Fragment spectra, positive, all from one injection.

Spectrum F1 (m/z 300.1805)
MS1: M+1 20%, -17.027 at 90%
123.080 100 C8H11O+
149.930 90
Result: Ion formula probably C15H26NO5+. A better scan would help confirm this. tR 165 s. Collision energy 30.

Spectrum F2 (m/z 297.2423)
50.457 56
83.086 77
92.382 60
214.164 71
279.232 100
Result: Likely the lipid FA 18:2;O (C18H32O3, [M+H]+). Much of the strong signal is not assigned to this ion. The spectrum may be mixed. tR 165 s. Collision energy 30.

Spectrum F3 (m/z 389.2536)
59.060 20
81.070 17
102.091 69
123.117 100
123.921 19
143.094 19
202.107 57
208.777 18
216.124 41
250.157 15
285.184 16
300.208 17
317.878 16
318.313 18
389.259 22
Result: Fragments with one fitting formula: 123.117 C9H15+, 102.091 C5H12NO+, 81.070 C6H9+, 59.060 C2H7N2+. The spectrum may be mixed. tR 165 s. Collision energy 30.

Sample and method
Organism: Caenorhabditis elegans
Acquired on: Thermo Orbitrap ID-X Tribrid
Run details: material: whole worms (day 1 adults); medium: NGM plates with OP50, 51 mM NaCl; method: positive mode lipidomics, C18; time: day 1 adult; genotype: osm-8(dr170) ptr-23(dr180) double mutant; sample source: C.Elegans tissue
Data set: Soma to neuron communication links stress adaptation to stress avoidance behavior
